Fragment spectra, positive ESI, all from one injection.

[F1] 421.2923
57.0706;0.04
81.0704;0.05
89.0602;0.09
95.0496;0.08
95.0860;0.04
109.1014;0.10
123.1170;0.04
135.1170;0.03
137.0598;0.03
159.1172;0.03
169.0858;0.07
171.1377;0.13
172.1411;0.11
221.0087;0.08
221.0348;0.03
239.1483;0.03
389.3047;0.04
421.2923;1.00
Tentative composition C23H42NaO5+. Estimated probability 0.75. Retention time: 11.3 min.
Annotated peaks: 57.0706: C4H9+ | 81.0704: C6H9+ | 95.0496: C6H7O+ | 95.0860: C7H11+ | 109.1014: C8H13+ | 123.1170: C9H15+ | 135.1170: C10H15+ | 137.0598: C8H9O2+ | 159.1172: C12H15+ | 169.0858: C9H13O3+ | 171.1377: C10H19O2+ | 421.2923: C23H42NaO5+ precursor

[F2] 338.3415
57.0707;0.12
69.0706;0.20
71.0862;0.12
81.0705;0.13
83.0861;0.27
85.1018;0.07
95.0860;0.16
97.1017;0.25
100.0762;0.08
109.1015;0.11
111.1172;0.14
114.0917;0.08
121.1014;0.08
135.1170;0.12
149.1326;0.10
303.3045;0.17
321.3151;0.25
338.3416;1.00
Likely formula C22H43NO ([M+H]+, ion C22H44NO+). Likely class: Fatty Acyls. Estimated probability 0.96. Retention time: 11.2 min.
Annotated peaks: 57.0707: C4H9+ | 69.0706: C5H9+ | 71.0862: C5H11+ | 81.0705: C6H9+ | 83.0861: C6H11+ | 85.1018: C6H13+ | 95.0860: C7H11+ | 97.1017: C7H13+ | 100.0762: C5H10NO+ | 109.1015: C8H13+ | 111.1172: C8H15+ | 114.0917: C6H12NO+ | 121.1014: C9H13+ | 135.1170: C10H15+ | 149.1326: C11H17+ | 303.3045: C22H39+ | 321.3151: C22H41O+ | 338.3416: C22H44NO+ precursor

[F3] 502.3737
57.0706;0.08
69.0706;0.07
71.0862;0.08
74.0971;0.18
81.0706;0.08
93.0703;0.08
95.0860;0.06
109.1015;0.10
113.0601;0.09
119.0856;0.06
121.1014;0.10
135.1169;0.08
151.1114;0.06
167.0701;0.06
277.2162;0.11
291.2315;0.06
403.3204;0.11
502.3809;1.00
Small ions: 135.1169 C10H15+, 121.1014 C9H13+, 119.0856 C9H11+, 113.0601 C6H9O2+, 109.1015 C8H13+, 95.0860 C7H11+, 93.0703 C7H9+, 81.0706 C6H9+, 71.0862 C5H11+, 69.0706 C5H9+. No confident formula. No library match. Retention time: 11.3 min.

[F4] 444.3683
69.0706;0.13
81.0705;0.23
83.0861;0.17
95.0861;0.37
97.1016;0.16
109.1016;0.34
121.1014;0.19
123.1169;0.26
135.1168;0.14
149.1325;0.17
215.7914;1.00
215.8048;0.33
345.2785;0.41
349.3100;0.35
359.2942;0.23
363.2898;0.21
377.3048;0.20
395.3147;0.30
Likely formula C25H46O5 ([M+NH4]+, ion C25H50NO5+). Estimated probability 0.90. Retention time: 11.3 min.
Annotated peaks: 69.0706: C5H9+ | 81.0705: C6H9+ | 83.0861: C6H11+ | 95.0861: C7H11+ | 97.1016: C7H13+ | 109.1016: C8H13+ | 121.1014: C9H13+ | 123.1169: C9H15+ | 135.1168: C10H15+ | 149.1325: C11H17+ | 345.2785: C23H37O2+ | 349.3100: C23H41O2+ | 359.2942: C24H39O2+ | 363.2898: C23H39O3+ | 377.3048: C24H41O3+

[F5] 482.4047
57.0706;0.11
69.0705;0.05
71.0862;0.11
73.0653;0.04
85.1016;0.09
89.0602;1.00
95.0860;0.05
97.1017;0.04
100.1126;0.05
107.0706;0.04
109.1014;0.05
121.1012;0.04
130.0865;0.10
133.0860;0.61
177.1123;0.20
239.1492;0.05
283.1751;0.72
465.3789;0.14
Likely formula C25H52O7 ([M+NH4]+, ion C25H56NO7+). Estimated probability 0.83. Retention time: 11.2 min.
Structure candidates for C25H52O7 [M+NH4]+, most likely first: CCCCCCCCCCCCCOCCOCCOCCOCCOCCOCCO, p=0.13 | CCCCCCCCCCCC(C)OCCOCCOCCOCCOCCOCCO (in silico), p=0.07 | not listed, p=0.80
Annotated peaks: 57.0706: C4H9+ | 69.0705: C5H9+ | 71.0862: C5H11+ | 85.1016: C6H13+ | 95.0860: C7H11+ | 109.1014: C8H13+ | 239.1492: C10H23O6+ | 283.1751: C12H27O7+ | 465.3789: C25H53O7+

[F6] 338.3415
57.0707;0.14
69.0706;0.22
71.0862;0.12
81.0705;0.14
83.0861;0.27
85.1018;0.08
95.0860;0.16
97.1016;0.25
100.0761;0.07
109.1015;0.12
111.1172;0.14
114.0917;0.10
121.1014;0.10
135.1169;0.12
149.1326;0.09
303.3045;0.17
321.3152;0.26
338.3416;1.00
Likely formula C22H43NO ([M+H]+, ion C22H44NO+). Estimated probability 0.96. Retention time: 11.3 min.
Annotated peaks: 57.0707: C4H9+ | 69.0706: C5H9+ | 71.0862: C5H11+ | 81.0705: C6H9+ | 83.0861: C6H11+ | 85.1018: C6H13+ | 95.0860: C7H11+ | 97.1016: C7H13+ | 100.0761: C5H10NO+ | 109.1015: C8H13+ | 111.1172: C8H15+ | 114.0917: C6H12NO+ | 121.1014: C9H13+ | 135.1169: C10H15+ | 149.1326: C11H17+ | 303.3045: C22H39+ | 321.3152: C22H41O+ | 338.3416: C22H44NO+ precursor

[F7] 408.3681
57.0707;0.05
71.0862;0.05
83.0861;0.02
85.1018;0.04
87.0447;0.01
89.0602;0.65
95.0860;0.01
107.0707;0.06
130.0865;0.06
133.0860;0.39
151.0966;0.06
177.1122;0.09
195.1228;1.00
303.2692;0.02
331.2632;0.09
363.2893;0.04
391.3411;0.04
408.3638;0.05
[M+NH4]+ of C22H46O5; a weak lead is 2-[2-[2-(2-tetradecoxyethoxy)ethoxy]ethoxy]ethanol, CCCCCCCCCCCCCCOCCOCCOCCOCCO or something close to it. Likely class: Organooxygen compounds. Estimated probability 0.63. Retention time: 11.5 min.
Structure candidates for C22H46O5 [M+NH4]+, most likely first: 2-[2-[2-(2-tetradecoxyethoxy)ethoxy]ethoxy]ethanol, CCCCCCCCCCCCCCOCCOCCOCCOCCO, p=0.63 | not listed, p=0.37
Annotated peaks: 57.0707: C4H9+ | 71.0862: C5H11+ | 85.1018: C6H13+ | 107.0707: C4H11O3+ | 151.0966: C6H15O4+ | 195.1228: C8H19O5+

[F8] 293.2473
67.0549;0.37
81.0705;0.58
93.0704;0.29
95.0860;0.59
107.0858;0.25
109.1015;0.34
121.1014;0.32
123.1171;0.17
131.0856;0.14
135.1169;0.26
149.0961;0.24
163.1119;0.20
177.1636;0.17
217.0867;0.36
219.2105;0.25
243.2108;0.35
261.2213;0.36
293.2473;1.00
A weak lead: FA 18:3 methyl ester, C19H32O2, [M+H]+. Estimated probability 0.57. Retention time: 11.4 min.
Annotated peaks: 67.0549: C5H7+ | 81.0705: C6H9+ | 93.0704: C7H9+ | 95.0860: C7H11+ | 107.0858: C8H11+ | 109.1015: C8H13+ | 121.1014: C9H13+ | 123.1171: C9H15+ | 131.0856: C10H11+ | 135.1169: C10H15+ | 149.0961: C10H13O+ | 163.1119: C11H15O+ | 177.1636: C13H21+ | 219.2105: C16H27+ | 243.2108: C18H27+ | 261.2213: C18H29O+ | 293.2473: C19H33O2+ precursor

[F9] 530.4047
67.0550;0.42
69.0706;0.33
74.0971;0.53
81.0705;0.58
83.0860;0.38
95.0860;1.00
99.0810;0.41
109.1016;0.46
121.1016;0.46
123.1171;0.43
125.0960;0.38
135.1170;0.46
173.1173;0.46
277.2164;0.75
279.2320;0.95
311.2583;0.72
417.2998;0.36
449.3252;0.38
Tentative composition C29H56NO7+. Estimated probability 0.56. Retention time: 11.4 min.
Annotated peaks: 67.0550: C5H7+ | 69.0706: C5H9+ | 74.0971: C4H12N+ | 81.0705: C6H9+ | 83.0860: C6H11+ | 95.0860: C7H11+ | 99.0810: C6H11O+ | 109.1016: C8H13+ | 121.1016: C9H13+ | 123.1171: C9H15+ | 125.0960: C8H13O+ | 135.1170: C10H15+ | 173.1173: C9H17O3+ | 277.2164: C18H29O2+ | 279.2320: C18H31O2+ | 311.2583: C19H35O3+ | 417.2998: C26H41O4+

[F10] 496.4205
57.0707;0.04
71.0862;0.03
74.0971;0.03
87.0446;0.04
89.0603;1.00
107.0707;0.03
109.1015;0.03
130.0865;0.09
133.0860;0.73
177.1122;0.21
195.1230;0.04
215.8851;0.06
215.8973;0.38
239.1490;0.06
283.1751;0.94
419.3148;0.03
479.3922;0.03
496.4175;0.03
Likely formula C26H54O7 ([M+NH4]+, ion C26H58NO7+). Likely class: Organooxygen compounds. Estimated probability 0.90. Retention time: 11.4 min.
Structure candidates for C26H54O7 [M+NH4]+, most likely first: 3,6,9,12,15,18-Hexaoxadotriacontan-1-ol, CCCCCCCCCCCCCCOCCOCCOCCOCCOCCOCCO, p=0.30 | CCCCCCCCCCCCC(C)OCCOCCOCCOCCOCCOCCO (in silico), p=0.07 | not listed, p=0.63
Annotated peaks: 57.0707: C4H9+ | 195.1230: C8H19O5+ | 239.1490: C10H23O6+ | 283.1751: C12H27O7+ | 496.4175: C26H58NO7+ precursor

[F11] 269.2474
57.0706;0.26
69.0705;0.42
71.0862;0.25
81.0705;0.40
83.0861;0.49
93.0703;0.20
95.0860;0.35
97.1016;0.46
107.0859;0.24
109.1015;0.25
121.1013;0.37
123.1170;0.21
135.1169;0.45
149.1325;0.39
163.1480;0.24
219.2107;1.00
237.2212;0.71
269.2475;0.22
Composition C17H33O2+; not identified further. Likely class: Fatty Acyls. Estimated probability 1.00. Retention time: 10.8 min.
Annotated peaks: 57.0706: C4H9+ | 69.0705: C5H9+ | 71.0862: C5H11+ | 81.0705: C6H9+ | 83.0861: C6H11+ | 93.0703: C7H9+ | 95.0860: C7H11+ | 97.1016: C7H13+ | 107.0859: C8H11+ | 109.1015: C8H13+ | 121.1013: C9H13+ | 123.1170: C9H15+ | 135.1169: C10H15+ | 219.2107: C16H27+ | 237.2212: C16H29O+ | 269.2475: C17H33O2+ precursor

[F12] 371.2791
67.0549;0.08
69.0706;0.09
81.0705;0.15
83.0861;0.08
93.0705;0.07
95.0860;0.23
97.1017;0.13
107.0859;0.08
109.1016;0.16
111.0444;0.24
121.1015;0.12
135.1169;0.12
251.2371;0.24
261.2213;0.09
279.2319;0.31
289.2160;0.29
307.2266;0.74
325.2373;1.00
Likely formula C21H38O5 ([M+H]+, ion C21H39O5+). Estimated probability 0.80. Retention time: 11.0 min.
Annotated peaks: 67.0549: C5H7+ | 69.0706: C5H9+ | 81.0705: C6H9+ | 83.0861: C6H11+ | 93.0705: C7H9+ | 95.0860: C7H11+ | 97.1017: C7H13+ | 107.0859: C8H11+ | 109.1016: C8H13+ | 111.0444: C6H7O2+ | 121.1015: C9H13+ | 135.1169: C10H15+ | 251.2371: C17H31O+ | 261.2213: C18H29O+ | 279.2319: C18H31O2+ | 289.2160: C19H29O2+ | 307.2266: C19H31O3+ | 325.2373: C19H33O4+

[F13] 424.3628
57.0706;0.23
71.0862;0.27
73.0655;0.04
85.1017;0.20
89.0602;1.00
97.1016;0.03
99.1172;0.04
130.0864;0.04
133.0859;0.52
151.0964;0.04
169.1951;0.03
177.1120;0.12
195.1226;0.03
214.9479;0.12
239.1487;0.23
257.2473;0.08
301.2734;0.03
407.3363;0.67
[M+NH4]+ of C22H46O6; probably Laureth-5, CCCCCCCCCCCCOCCOCCOCCOCCOCCO or a near isomer. Likely class: Organooxygen compounds. Estimated probability 0.74. Retention time: 10.9 min.
Structure candidates for C22H46O6 [M+NH4]+, most likely first: Laureth-5, CCCCCCCCCCCCOCCOCCOCCOCCOCCO, p=0.74 | not listed, p=0.26
Annotated peaks: 57.0706: C4H9+ | 71.0862: C5H11+ | 85.1017: C6H13+ | 239.1487: C10H23O6+ | 407.3363: C22H47O6+

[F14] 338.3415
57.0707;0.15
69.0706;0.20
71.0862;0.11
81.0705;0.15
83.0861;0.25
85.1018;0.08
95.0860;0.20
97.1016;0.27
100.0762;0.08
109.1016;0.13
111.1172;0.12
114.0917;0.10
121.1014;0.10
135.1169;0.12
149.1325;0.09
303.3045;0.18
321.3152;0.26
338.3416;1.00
Likely formula C22H43NO ([M+H]+, ion C22H44NO+). Likely class: Fatty Acyls. Estimated probability 0.96. Retention time: 11.1 min.
Annotated peaks: 57.0707: C4H9+ | 69.0706: C5H9+ | 71.0862: C5H11+ | 81.0705: C6H9+ | 83.0861: C6H11+ | 85.1018: C6H13+ | 95.0860: C7H11+ | 97.1016: C7H13+ | 100.0762: C5H10NO+ | 109.1016: C8H13+ | 111.1172: C8H15+ | 114.0917: C6H12NO+ | 121.1014: C9H13+ | 135.1169: C10H15+ | 149.1325: C11H17+ | 303.3045: C22H39+ | 321.3152: C22H41O+ | 338.3416: C22H44NO+ precursor

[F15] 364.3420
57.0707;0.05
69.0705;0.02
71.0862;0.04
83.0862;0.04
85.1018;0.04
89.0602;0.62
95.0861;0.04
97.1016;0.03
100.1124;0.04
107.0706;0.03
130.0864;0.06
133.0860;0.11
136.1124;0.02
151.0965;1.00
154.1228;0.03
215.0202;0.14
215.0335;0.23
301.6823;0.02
[M+NH4]+ of C20H42O4; a weak lead is 2-[2-(2-tetradecoxyethoxy)ethoxy]ethanol, CCCCCCCCCCCCCCOCCOCCOCCO or something close to it. Likely class: Organooxygen compounds. Estimated probability 0.56. Retention time: 11.4 min.
Structure candidates for C20H42O4 [M+NH4]+, most likely first: 2-[2-(2-tetradecoxyethoxy)ethoxy]ethanol, CCCCCCCCCCCCCCOCCOCCOCCO, p=0.56 | not listed, p=0.44
Annotated peaks: 57.0707: C4H9+ | 71.0862: C5H11+ | 83.0862: C6H11+ | 95.0861: C7H11+ | 151.0965: C6H15O4+

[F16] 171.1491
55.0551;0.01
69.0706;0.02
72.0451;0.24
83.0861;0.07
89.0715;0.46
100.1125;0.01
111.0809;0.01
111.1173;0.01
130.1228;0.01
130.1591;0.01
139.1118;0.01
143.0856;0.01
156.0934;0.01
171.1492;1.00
Likely formula C9H18N2O ([M+H]+, ion C9H19N2O+). Estimated probability 0.90. Retention time: 10.9 min.
Structure candidates for C9H18N2O [M+H]+, most likely first: 3-Cyclohexyl-1,1-dimethylurea, CN(C)C(=O)NC1CCCCC1, p=0.28 | not listed, p=0.72
Annotated peaks: 72.0451: C3H6NO+ | 83.0861: C6H11+ | 89.0715: C3H9N2O+ | 171.1492: C9H19N2O+ precursor

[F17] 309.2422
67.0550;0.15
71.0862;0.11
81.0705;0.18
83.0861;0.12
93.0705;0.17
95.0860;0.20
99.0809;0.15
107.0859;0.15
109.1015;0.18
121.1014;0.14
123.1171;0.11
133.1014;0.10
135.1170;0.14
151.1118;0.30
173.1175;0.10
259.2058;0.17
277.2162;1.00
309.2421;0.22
Likely the lipid FA 18:3;O methyl ester (C19H32O3, [M+H]+). Estimated probability 0.74. Retention time: 11.0 min.
Annotated peaks: 67.0550: C5H7+ | 71.0862: C5H11+ | 81.0705: C6H9+ | 83.0861: C6H11+ | 93.0705: C7H9+ | 95.0860: C7H11+ | 99.0809: C6H11O+ | 107.0859: C8H11+ | 109.1015: C8H13+ | 121.1014: C9H13+ | 123.1171: C9H15+ | 133.1014: C10H13+ | 135.1170: C10H15+ | 151.1118: C10H15O+ | 173.1175: C9H17O3+ | 259.2058: C18H27O+ | 277.2162: C18H29O2+ | 309.2421: C19H33O3+ precursor

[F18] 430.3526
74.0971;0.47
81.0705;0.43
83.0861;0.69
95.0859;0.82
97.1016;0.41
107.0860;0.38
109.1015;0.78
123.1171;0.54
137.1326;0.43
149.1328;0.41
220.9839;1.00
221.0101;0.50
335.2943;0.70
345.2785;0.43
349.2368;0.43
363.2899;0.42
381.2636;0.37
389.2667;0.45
Composition C24H48NO5+; not identified further. This scan alone may not settle the call. Estimated probability 0.97. Retention time: 10.9 min.
Annotated peaks: 81.0705: C6H9+ | 83.0861: C6H11+ | 95.0859: C7H11+ | 97.1016: C7H13+ | 107.0860: C8H11+ | 109.1015: C8H13+ | 123.1171: C9H15+ | 137.1326: C10H17+ | 149.1328: C11H17+ | 335.2943: C22H39O2+ | 345.2785: C23H37O2+ | 363.2899: C23H39O3+

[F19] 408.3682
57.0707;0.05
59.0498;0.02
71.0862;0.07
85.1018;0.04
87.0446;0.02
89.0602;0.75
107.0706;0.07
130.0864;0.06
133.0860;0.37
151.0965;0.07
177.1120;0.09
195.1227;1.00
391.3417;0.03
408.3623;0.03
[M+NH4]+ of C22H46O5; a weak lead is 2-[2-[2-(2-tetradecoxyethoxy)ethoxy]ethoxy]ethanol, CCCCCCCCCCCCCCOCCOCCOCCOCCO or something close to it. Likely class: Organooxygen compounds. Estimated probability 0.64. Retention time: 11.4 min.
Structure candidates for C22H46O5 [M+NH4]+, most likely first: 2-[2-[2-(2-tetradecoxyethoxy)ethoxy]ethoxy]ethanol, CCCCCCCCCCCCCCOCCOCCOCCOCCO, p=0.64 | not listed, p=0.36
Annotated peaks: 57.0707: C4H9+ | 71.0862: C5H11+ | 85.1018: C6H13+ | 107.0706: C4H11O3+ | 151.0965: C6H15O4+ | 195.1227: C8H19O5+

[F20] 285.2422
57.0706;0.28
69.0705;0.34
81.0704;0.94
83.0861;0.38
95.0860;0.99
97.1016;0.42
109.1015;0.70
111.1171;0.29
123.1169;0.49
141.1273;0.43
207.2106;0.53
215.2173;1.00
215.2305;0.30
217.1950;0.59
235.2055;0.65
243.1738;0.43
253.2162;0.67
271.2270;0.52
Likely formula C17H32O3 ([M+H]+, ion C17H33O3+). Estimated probability 0.83. Retention time: 10.9 min.
Annotated peaks: 57.0706: C4H9+ | 69.0705: C5H9+ | 81.0704: C6H9+ | 83.0861: C6H11+ | 95.0860: C7H11+ | 97.1016: C7H13+ | 109.1015: C8H13+ | 111.1171: C8H15+ | 123.1169: C9H15+ | 141.1273: C9H17O+ | 207.2106: C15H27+ | 217.1950: C16H25+ | 235.2055: C16H27O+ | 253.2162: C16H29O2+ | 271.2270: C16H31O3+

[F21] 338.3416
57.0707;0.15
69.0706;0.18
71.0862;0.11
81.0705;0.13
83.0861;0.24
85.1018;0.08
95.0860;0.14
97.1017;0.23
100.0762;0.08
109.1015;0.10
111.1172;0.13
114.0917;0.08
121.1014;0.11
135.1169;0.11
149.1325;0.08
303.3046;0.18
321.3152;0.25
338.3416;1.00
Likely formula C22H43NO ([M+H]+, ion C22H44NO+). Likely class: Fatty Acyls. Estimated probability 0.95. Retention time: 11.4 min.
Annotated peaks: 57.0707: C4H9+ | 69.0706: C5H9+ | 71.0862: C5H11+ | 81.0705: C6H9+ | 83.0861: C6H11+ | 85.1018: C6H13+ | 95.0860: C7H11+ | 97.1017: C7H13+ | 100.0762: C5H10NO+ | 109.1015: C8H13+ | 111.1172: C8H15+ | 114.0917: C6H12NO+ | 121.1014: C9H13+ | 135.1169: C10H15+ | 149.1325: C11H17+ | 303.3046: C22H39+ | 321.3152: C22H41O+ | 338.3416: C22H44NO+ precursor

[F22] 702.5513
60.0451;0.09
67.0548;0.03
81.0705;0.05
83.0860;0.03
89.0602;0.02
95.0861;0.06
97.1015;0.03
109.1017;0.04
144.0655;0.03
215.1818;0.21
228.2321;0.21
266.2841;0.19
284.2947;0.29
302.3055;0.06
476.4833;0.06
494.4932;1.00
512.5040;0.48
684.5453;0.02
Likely formula C39H75NO9 ([M+H]+, ion C39H76NO9+). Likely class: Sphingolipids. Estimated probability 0.85. Retention time: 11.3 min.
Annotated peaks: 60.0451: C2H6NO+ | 81.0705: C6H9+ | 95.0861: C7H11+ | 228.2321: C14H30NO+ | 266.2841: C18H36N+ | 284.2947: C18H38NO+ | 302.3055: C18H40NO2+ | 476.4833: C32H62NO+ | 494.4932: C32H64NO2+ | 512.5040: C32H66NO3+

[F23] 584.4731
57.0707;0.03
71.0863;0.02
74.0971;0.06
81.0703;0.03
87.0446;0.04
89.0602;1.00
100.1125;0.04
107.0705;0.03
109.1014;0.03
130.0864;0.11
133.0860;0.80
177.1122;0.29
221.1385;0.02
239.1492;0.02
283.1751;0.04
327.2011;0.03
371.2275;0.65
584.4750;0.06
[M+NH4]+ of C30H62O9; a weak lead is CCCCCCCCCCCCCCOCCOCCOCCOCCOCCOCCOCCOCCO or something close to it. Likely class: Organooxygen compounds. Estimated probability 0.58. Retention time: 11.3 min.
Structure candidates for C30H62O9 [M+NH4]+, most likely first: CCCCCCCCCCCCCCOCCOCCOCCOCCOCCOCCOCCOCCO, p=0.58 | not listed, p=0.42
Annotated peaks: 87.0446: C4H7O2+ | 89.0602: C4H9O2+ | 133.0860: C6H13O3+ | 177.1122: C8H17O4+ | 283.1751: C12H27O7+ | 371.2275: C16H35O9+ | 584.4750: C30H66NO9+ precursor

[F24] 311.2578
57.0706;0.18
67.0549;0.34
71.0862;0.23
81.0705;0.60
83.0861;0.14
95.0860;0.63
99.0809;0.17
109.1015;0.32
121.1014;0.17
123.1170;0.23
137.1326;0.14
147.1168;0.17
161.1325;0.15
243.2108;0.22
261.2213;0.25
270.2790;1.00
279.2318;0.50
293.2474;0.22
Composition C19H35O3+; not identified further. Estimated probability 1.00. Retention time: 11.3 min.
Annotated peaks: 57.0706: C4H9+ | 67.0549: C5H7+ | 71.0862: C5H11+ | 81.0705: C6H9+ | 83.0861: C6H11+ | 95.0860: C7H11+ | 99.0809: C6H11O+ | 109.1015: C8H13+ | 121.1014: C9H13+ | 123.1170: C9H15+ | 137.1326: C10H17+ | 147.1168: C11H15+ | 161.1325: C12H17+ | 243.2108: C18H27+ | 261.2213: C18H29O+ | 279.2318: C18H31O2+ | 293.2474: C19H33O2+

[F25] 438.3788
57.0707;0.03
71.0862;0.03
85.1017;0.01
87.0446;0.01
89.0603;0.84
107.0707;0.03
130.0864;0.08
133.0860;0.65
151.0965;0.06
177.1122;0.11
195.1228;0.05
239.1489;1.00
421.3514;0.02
Likely formula C23H48O6 ([M+NH4]+, ion C23H52NO6+). Estimated probability 0.90. Retention time: 11.0 min.
Structure candidates for C23H48O6 [M+NH4]+, most likely first: 2-[2-[2-[2-(2-tridecoxyethoxy)ethoxy]ethoxy]ethoxy]ethanol, CCCCCCCCCCCCCOCCOCCOCCOCCOCCO, p=0.20 | CCCCCCCCCCCC(C)OCCOCCOCCOCCOCCO (in silico), p=0.11 | not listed, p=0.69
Annotated peaks: 151.0965: C6H15O4+ | 195.1228: C8H19O5+ | 239.1489: C10H23O6+

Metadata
Source given for the study: environmental samples
Method: laboratory 8
Material: algae extract 15% in marine DOM
Extract: PPL solid-phase extraction
Study: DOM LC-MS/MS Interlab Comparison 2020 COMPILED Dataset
